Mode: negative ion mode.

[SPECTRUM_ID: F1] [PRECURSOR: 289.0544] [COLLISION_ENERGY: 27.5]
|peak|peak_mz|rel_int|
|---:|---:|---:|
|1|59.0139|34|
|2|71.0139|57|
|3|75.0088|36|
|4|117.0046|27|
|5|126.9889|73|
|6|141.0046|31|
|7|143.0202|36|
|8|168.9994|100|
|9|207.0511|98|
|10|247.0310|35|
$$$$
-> By mass alone: 75.0088 C2H3O3-, 71.0139 C3H3O2-, 59.0139 C2H3O2-. No confident formula. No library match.

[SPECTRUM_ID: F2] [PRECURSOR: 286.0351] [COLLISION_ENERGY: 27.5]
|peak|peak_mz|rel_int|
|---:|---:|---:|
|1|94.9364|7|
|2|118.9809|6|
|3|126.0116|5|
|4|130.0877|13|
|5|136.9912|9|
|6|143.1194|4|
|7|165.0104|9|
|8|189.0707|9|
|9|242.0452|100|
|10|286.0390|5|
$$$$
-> Precursor loses CO2 to 242.0452. By mass alone: 130.0877 C6H12NO2-. No confident formula. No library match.

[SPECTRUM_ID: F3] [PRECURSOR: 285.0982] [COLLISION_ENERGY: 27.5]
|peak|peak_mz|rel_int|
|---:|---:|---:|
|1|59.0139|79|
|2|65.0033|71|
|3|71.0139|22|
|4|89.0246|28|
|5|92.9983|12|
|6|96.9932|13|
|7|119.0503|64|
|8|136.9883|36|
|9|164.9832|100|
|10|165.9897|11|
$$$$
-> Ion C13H17O7-, likely [M-H]- of C13H18O7; structure open.
Assigned peaks: m/z 59.0139 C2H3O2-; m/z 65.0033 C4HO-; m/z 71.0139 C3H3O2-; m/z 89.0246 C3H5O3- (loss of C10H12O4); m/z 96.9932 C4HO3- (loss of C9H16O4); m/z 119.0503 C8H7O- (loss of C5H10O6)
Possible structures for C13H18O7 [M-H]- (probability): 7% 2-hydroxybenzyl beta-d-glucopyranoside, OCC1OC(OCc2ccccc2O)C(O)C(O)C1O; 6% OCC1OC(OCc2ccc(O)cc2)C(O)C(O)C1O; 87% none of these

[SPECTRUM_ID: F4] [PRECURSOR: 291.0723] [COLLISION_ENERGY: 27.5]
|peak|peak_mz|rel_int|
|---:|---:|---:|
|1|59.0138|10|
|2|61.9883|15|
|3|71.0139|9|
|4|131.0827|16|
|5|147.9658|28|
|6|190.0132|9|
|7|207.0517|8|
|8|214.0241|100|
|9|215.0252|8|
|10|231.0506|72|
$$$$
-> Ion formula probably C11H15O9-. Much of the strong signal is not assigned to this ion.

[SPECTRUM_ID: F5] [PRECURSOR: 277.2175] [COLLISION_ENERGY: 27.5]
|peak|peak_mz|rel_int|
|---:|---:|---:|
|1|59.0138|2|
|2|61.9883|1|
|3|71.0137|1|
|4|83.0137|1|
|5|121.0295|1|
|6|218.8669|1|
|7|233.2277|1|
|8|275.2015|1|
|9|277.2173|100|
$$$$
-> Precursor loses CO2 to 233.2277. By mass alone: 83.0137 C4H3O2-, 71.0137 C3H3O2-, 59.0138 C2H3O2-. No confident formula. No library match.

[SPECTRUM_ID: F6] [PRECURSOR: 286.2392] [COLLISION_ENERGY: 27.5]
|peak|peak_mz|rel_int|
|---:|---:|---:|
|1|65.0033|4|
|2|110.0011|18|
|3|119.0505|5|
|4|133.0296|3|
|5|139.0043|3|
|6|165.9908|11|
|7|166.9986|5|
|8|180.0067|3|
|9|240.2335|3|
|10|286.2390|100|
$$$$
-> Ion formula probably C16H32NO3-.

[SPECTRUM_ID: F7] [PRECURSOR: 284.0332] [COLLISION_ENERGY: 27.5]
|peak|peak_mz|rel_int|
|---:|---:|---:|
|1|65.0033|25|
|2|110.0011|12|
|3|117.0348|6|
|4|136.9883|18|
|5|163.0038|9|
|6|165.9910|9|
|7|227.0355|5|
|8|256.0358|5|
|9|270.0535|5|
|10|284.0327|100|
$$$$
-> Tentative formulas, best first: C12H11ClNO5-, score 0.14. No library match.

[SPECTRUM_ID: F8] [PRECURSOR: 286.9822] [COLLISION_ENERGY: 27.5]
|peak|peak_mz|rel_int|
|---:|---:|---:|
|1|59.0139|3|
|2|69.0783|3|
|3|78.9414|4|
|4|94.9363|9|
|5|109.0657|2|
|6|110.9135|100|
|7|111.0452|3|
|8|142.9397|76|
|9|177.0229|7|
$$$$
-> Ion C7H12O6PS2-, likely [M-H]- of C7H13O6PS2; structure open.
Possible structures for C7H13O6PS2 [M-H]- (probability): 7% CCOC(=O)C(CC(=O)O)SP(O)(=S)OC (in silico); 6% CSP(=O)(CC(CCC(=O)O)C(=O)O)SO; 87% none of these

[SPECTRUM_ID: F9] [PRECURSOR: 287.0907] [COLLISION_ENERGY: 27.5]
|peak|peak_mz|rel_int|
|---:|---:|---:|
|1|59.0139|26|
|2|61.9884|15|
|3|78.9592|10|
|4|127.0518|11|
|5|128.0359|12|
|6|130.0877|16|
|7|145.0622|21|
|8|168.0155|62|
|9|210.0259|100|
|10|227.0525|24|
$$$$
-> By mass alone: 145.0622 C5H9N2O3-, 130.0877 C6H12NO2-, 128.0359 C5H6NO3-, 127.0518 C5H7N2O2-, 59.0139 C2H3O2-. No confident formula. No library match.

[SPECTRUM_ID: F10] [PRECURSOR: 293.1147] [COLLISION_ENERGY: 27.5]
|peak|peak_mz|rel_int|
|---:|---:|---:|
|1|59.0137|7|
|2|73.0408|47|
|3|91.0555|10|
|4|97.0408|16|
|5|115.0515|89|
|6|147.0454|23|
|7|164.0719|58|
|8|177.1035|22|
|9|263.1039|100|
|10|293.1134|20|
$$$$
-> Likely CC(=O)NC(CO)C(=O)NC(Cc1ccccc1)C(=O)O or a close isomer (C14H18N2O5, [M-H]-). Likely class: Carboxylic acids and derivatives.
Assigned peaks: m/z 59.0137 C2H3O2-; m/z 73.0408 C2H5N2O-; m/z 91.0555 C7H7-; m/z 97.0408 C4H5N2O- (loss of C10H12O4); m/z 115.0515 C4H7N2O2- (loss of C10H10O3); m/z 147.0454 C9H7O2- (loss of C5H10N2O3); m/z 164.0719 C9H10NO2- (loss of C5H7NO3); m/z 177.1035 C10H13N2O- (loss of C4H4O4); m/z 263.1039 C13H15N2O4- (loss of CH2O); m/z 293.1134 precursor
Possible structures for C14H18N2O5 [M-H]- (probability): 77% CC(=O)NC(CO)C(=O)NC(Cc1ccccc1)C(=O)O; 23% none of these

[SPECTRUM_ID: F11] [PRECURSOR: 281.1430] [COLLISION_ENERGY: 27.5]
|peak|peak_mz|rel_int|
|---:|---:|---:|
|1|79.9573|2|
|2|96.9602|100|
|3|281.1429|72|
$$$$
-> Ion C12H25O5S-, likely [M-H]- of C12H26O5S; structure open. Likely class: Organic sulfuric acids and derivatives.
Assigned peaks: m/z 96.9602 HO4S- (loss of C12H24O); m/z 281.1429 precursor
Possible structures for C12H26O5S [M-H]- (probability): 12% 12-hydroxydodecyl hydrogen sulfate, O=S(=O)(O)OCCCCCCCCCCCCO; 6% 2-hydroxydodecyl hydrogen sulfate, CCCCCCCCCCC(O)COS(=O)(=O)O; 82% none of these

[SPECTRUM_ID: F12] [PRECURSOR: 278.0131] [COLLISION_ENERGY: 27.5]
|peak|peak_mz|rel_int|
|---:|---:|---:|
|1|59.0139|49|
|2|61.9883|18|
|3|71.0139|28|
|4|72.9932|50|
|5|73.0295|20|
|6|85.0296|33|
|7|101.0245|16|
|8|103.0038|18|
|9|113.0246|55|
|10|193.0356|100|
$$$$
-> By mass alone: 113.0246 C5H5O3-, 73.0295 C3H5O2-, 72.9932 C2HO3-, 71.0139 C3H3O2-, 59.0139 C2H3O2-. Commonly read as 113.0246 (hexuronic acid or hexose fragment), though other structures fit. No confident formula. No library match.

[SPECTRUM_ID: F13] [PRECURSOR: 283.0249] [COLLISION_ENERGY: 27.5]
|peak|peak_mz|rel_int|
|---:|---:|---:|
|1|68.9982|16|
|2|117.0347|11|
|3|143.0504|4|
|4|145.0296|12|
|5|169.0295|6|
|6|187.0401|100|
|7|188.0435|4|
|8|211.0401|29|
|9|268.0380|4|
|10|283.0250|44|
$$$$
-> Ion C15H7O6-, likely [M-H]- of C15H8O6; structure open.

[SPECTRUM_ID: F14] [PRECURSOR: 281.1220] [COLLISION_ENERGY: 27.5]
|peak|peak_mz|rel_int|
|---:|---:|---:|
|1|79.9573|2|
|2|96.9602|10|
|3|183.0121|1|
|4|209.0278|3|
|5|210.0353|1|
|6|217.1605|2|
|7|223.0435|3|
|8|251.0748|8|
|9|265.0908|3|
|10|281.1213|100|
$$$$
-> Ion formula probably C15H21O3S-.
Assigned peaks: m/z 183.0121 C8H7O3S- (loss of C7H14); m/z 209.0278 C10H9O3S- (loss of C5H12); m/z 210.0353 C10H10O3S-•; m/z 217.1605 C15H21O- (loss of O2S); m/z 223.0435 C11H11O3S- (loss of C4H10); m/z 251.0748 C13H15O3S- (loss of C2H6); m/z 265.0908 C14H17O3S- (loss of CH4); m/z 281.1213 precursor

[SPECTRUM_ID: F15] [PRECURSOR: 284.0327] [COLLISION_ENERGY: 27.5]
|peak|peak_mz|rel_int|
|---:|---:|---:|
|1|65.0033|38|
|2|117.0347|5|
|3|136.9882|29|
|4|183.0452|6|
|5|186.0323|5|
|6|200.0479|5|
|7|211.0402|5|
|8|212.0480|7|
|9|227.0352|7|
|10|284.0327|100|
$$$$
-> Tentative formulas, best first: C11H11NO6P-, score 0.09. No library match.

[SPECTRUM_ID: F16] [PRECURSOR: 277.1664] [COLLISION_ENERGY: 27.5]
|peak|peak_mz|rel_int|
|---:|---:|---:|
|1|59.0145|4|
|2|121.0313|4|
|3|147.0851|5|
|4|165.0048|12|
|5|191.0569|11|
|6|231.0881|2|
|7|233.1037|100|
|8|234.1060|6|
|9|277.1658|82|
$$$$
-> Tentative formulas, best first: C13H25O6-, score 0.54. Top candidate: [M-H]- of C13H26O6. Assuming C13H25O6-: peaks explained: 233.1037 C10H17O6-, 191.0569 C7H11O6-. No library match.

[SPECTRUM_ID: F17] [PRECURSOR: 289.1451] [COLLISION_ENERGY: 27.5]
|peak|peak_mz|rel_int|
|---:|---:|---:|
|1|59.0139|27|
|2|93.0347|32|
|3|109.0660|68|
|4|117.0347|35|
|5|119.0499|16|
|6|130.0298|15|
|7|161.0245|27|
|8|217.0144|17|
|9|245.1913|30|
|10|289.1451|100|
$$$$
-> Ion formula probably C17H21O4-.
Assigned peaks: m/z 59.0139 C2H3O2-; m/z 93.0347 C6H5O- (loss of C11H16O3); m/z 109.0660 C7H9O- (loss of C10H12O3); m/z 117.0347 C8H5O- (loss of C9H16O3); m/z 119.0499 C8H7O- (loss of C9H14O3); m/z 161.0245 C9H5O3- (loss of C8H16O); m/z 289.1451 precursor

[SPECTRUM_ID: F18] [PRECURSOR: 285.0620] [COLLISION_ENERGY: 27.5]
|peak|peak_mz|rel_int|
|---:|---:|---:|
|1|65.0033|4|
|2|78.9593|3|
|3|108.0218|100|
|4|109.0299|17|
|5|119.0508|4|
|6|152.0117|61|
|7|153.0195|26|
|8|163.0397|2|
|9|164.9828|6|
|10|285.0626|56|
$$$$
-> [M-H]- of C12H14O8; a weak lead is O=C(O)c1cc(OC2OCC(O)C(O)C2O)ccc1O or something close to it. Likely class: Organooxygen compounds.
Assigned peaks: m/z 108.0218 C6H4O2-•; m/z 109.0299 C6H5O2- (loss of C6H8O6); m/z 119.0508 C8H7O- (loss of C4H6O7); m/z 152.0117 C7H4O4-•; m/z 153.0195 C7H5O4- (loss of C5H8O4); m/z 285.0626 precursor
Possible structures for C12H14O8 [M-H]- (probability): 41% O=C(O)c1cc(OC2OCC(O)C(O)C2O)ccc1O; 4% 2,3-dihydroxybenzoic acid, O=C(O)c1cccc(OC2OCC(O)C(O)C2O)c1O; 55% none of these

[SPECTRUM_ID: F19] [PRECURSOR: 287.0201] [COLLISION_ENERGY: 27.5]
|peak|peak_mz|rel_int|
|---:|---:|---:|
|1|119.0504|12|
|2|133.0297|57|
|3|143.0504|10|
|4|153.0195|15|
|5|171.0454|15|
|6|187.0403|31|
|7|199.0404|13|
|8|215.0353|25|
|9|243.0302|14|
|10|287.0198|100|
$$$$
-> Ion C14H7O7-, likely [M-H]- of C14H8O7; structure open.
Assigned peaks: m/z 171.0454 C11H7O2- (loss of C3O5); m/z 187.0403 C11H7O3- (loss of C3O4); m/z 199.0404 C12H7O3- (loss of C2O4); m/z 215.0353 C12H7O4- (loss of C2O3); m/z 243.0302 C13H7O5- (loss of CO2); m/z 287.0198 precursor

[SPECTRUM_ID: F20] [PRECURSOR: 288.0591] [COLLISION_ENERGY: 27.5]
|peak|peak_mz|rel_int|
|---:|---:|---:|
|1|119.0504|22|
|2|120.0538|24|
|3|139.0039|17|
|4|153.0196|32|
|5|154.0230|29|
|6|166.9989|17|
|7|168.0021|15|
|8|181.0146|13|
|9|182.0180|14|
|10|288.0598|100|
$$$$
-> No confident formula. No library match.

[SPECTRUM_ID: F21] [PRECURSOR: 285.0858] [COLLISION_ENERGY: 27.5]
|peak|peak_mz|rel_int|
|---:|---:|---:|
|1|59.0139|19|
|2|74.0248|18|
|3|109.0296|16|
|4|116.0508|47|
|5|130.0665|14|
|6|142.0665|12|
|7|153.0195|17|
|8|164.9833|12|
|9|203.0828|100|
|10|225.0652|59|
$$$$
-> Precursor loses C2H4O2 to 225.0652. By mass alone: 142.0665 C10H8N-, 130.0665 C9H8N-, 116.0508 C8H6N-, 109.0296 C6H5O2-, 74.0248 C2H4NO2-, 59.0139 C2H3O2-. Commonly read as 74.0248 (glycinate), though other structures fit. No confident formula. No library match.

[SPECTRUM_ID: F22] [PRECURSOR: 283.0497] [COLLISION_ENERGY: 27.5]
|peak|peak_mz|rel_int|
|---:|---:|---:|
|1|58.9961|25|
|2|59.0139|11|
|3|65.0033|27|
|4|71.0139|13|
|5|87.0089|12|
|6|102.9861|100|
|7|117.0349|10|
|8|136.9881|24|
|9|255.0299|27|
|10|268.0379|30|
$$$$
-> Precursor loses C6H12O6 to 102.9861. By mass alone: 87.0089 C3H3O3-, 71.0139 C3H3O2-, 59.0139 C2H3O2-. No confident formula. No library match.

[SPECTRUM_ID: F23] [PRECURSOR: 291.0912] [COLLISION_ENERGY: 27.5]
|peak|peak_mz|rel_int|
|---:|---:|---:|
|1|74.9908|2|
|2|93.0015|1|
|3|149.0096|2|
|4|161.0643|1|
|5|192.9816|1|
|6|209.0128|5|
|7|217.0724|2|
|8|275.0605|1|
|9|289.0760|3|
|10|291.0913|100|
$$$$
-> Tentative formulas, best first: C12H19O6S-, score 0.84. Top candidate: [M-H]- of C12H20O6S. Assuming C12H19O6S-: peaks explained: 275.0605 C11H15O6S-, 217.0724 C9H13O6-, 209.0128 C6H9O6S-, 192.9816 C5H5O6S-, 161.0643 C7H13O2S-, 149.0096 C4H5O6-, 93.0015 C2H5O2S-, 74.9908 C2H3OS-. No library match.

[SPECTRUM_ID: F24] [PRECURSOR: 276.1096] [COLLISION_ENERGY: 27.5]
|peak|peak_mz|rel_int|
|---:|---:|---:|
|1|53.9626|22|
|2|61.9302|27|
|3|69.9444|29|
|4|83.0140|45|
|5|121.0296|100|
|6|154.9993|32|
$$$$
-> By mass alone: 83.0140 C4H3O2-. Tentative formulas, best first: C11H18NO7-, score 0.12. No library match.

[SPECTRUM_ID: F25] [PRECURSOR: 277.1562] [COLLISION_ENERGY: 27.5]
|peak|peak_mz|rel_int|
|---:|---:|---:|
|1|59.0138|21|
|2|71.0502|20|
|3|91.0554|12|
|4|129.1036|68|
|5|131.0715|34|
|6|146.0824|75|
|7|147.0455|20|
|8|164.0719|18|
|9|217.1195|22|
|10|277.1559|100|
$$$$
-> Ion C15H21N2O3-, likely [M-H]- of C15H22N2O3; structure open. Likely class: Carboxylic acids and derivatives.
Assigned peaks: m/z 59.0138 C2H3O2-; m/z 71.0502 C4H7O-; m/z 91.0554 C7H7- (loss of C8H14N2O3); m/z 129.1036 C6H13N2O- (loss of C9H8O2); m/z 131.0715 C6H11O3- (loss of C9H10N2); m/z 146.0824 C6H12NO3- (loss of C9H9N); m/z 147.0455 C9H7O2- (loss of C6H14N2O); m/z 164.0719 C9H10NO2- (loss of C6H11NO); m/z 277.1559 precursor

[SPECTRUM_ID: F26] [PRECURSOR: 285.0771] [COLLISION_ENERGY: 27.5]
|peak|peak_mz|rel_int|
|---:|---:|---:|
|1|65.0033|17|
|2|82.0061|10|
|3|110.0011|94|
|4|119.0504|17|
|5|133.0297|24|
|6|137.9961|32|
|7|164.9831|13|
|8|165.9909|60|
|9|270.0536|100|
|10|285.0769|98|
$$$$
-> Likely Dihydrooroxylin A, COc1c(O)cc2c(c1O)C(=O)CC(c1ccccc1)O2 or a close isomer (C16H14O5, [M-H]-). Likely class: Flavonoids.
Assigned peaks: m/z 65.0033 C4HO-; m/z 82.0061 C4H2O2-•; m/z 119.0504 C8H7O- (loss of C8H6O4); m/z 133.0297 C8H5O2- (loss of C8H8O3); m/z 270.0536 C15H10O5-•; m/z 285.0769 precursor
Possible structures for C16H14O5 [M-H]- (probability): 28% Dihydrooroxylin A, COc1c(O)cc2c(c1O)C(=O)CC(c1ccccc1)O2; 5% Dihydrowogonin, COc1c(O)cc(O)c2c1OC(c1ccccc1)CC2=O; 67% none of these

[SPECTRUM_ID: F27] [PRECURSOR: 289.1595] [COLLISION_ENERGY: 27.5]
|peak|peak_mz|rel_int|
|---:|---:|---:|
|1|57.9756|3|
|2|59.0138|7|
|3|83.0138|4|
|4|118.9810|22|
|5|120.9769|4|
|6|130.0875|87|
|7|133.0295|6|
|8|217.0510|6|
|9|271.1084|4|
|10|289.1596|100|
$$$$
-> By mass alone: 130.0875 C6H12NO2-, 59.0138 C2H3O2-. Tentative formulas, best first: C13H25N2O3S-, score 0.35. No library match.

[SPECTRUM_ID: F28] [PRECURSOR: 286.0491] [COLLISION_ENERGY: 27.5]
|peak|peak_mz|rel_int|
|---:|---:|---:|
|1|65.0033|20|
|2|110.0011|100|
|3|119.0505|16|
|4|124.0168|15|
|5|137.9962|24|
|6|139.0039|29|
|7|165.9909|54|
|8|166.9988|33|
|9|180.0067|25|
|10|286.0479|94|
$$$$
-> Tentative formulas, best first: C11H13NO6P-, score 0.81; C12H13ClNO5-, score 0.17. Top candidate: [M-H]- of C11H14NO6P. Assuming C11H13NO6P-: fragment formulas: 180.0067 C4H7NO5P-, 165.9909 C3H5NO5P-, 137.9962 C2H5NO4P-, 124.0168 C2H7NO3P-, 119.0505 C8H7O-, 110.0011 CH5NO3P-, 65.0033 C4HO-. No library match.

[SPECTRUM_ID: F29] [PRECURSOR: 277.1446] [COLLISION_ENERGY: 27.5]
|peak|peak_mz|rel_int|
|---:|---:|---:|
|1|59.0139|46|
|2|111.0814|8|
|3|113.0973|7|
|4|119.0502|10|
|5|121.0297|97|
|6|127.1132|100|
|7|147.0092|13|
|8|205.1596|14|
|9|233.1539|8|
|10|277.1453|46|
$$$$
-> [M-H]- of C16H22O4; best candidate, uncertain: 2-octan-2-yloxycarbonylbenzoic acid, CCCCCCC(C)OC(=O)c1ccccc1C(=O)O. Likely class: Benzene and substituted derivatives.
Assigned peaks: m/z 59.0139 C2H3O2-; m/z 111.0814 C7H11O- (loss of C9H10O3); m/z 113.0973 C7H13O- (loss of C9H8O3); m/z 119.0502 C8H7O- (loss of C8H14O3); m/z 121.0297 C7H5O2- (loss of C9H16O2); m/z 127.1132 C8H15O- (loss of C8H6O3); m/z 205.1596 C14H21O- (loss of C2O3); m/z 277.1453 precursor
Possible structures for C16H22O4 [M-H]- (probability): 60% 2-octan-2-yloxycarbonylbenzoic acid, CCCCCCC(C)OC(=O)c1ccccc1C(=O)O; 4% 2-(6-methylheptan-2-yloxycarbonyl)benzoic acid, CC(C)CCCC(C)OC(=O)c1ccccc1C(=O)O; 36% none of these

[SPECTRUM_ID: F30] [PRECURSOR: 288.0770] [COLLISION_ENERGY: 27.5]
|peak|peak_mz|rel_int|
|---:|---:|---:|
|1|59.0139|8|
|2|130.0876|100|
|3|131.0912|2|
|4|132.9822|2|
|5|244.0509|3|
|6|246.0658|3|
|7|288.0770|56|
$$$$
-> Tentative formulas, best first: C8H20NO6P2-, score 0.69. Top candidate: [M-H]- of C8H21NO6P2. Assuming C8H20NO6P2-: fragments: 130.0876 C6H12NO2-, 59.0139 C2H3O2-. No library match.

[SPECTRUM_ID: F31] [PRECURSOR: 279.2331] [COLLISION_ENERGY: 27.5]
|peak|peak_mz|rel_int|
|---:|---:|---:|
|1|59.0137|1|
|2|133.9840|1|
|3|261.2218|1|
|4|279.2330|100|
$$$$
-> Probably FA 18:2, C18H32O2, as [M-H]-.
Assigned peaks: m/z 59.0137 C2H3O2-; m/z 261.2218 C18H29O- (loss of H2O); m/z 279.2330 precursor

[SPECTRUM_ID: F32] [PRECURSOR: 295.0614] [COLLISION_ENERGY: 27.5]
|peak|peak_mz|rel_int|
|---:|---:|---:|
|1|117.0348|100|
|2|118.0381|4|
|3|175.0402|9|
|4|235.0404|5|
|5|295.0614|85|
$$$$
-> [M-H]- of C17H12O5; best candidate, uncertain: COC(=O)c1ccc2c(c1)C(=O)C(=Cc1ccc(O)cc1)O2.
Assigned peaks: m/z 117.0348 C8H5O- (loss of C9H6O4); m/z 175.0402 C10H7O3- (loss of C7H4O2); m/z 295.0614 precursor
Possible structures for C17H12O5 [M-H]- (probability): 51% COC(=O)c1ccc2c(c1)C(=O)C(=Cc1ccc(O)cc1)O2; 7% COC(=O)c1ccc2c(c1)C(=O)C(=Cc1cccc(O)c1)O2; 4% COC(=O)c1ccc2c(c1)C(=O)C(=Cc1ccccc1O)O2; 38% none of these

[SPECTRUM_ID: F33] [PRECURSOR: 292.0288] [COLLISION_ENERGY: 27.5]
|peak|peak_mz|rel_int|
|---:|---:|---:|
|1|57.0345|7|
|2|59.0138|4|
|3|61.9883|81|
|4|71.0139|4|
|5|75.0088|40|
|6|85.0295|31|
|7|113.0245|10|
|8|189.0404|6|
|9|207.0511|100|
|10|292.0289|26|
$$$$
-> By mass alone: 113.0245 C5H5O3-, 85.0295 C4H5O2-, 75.0088 C2H3O3-, 57.0345 C3H5O-. No confident formula. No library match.

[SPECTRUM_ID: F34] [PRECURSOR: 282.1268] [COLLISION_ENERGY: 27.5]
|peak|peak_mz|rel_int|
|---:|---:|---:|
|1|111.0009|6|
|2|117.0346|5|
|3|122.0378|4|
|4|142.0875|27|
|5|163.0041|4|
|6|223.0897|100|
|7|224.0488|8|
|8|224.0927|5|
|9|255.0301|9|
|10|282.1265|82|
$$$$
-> By mass alone: 142.0875 C7H12NO2-. Tentative formulas, best first: C15H21ClNO2-, score 0.37. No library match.

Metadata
Species named by the depositors: Scutellaria barbata
MS platform: Q Exactive
Study: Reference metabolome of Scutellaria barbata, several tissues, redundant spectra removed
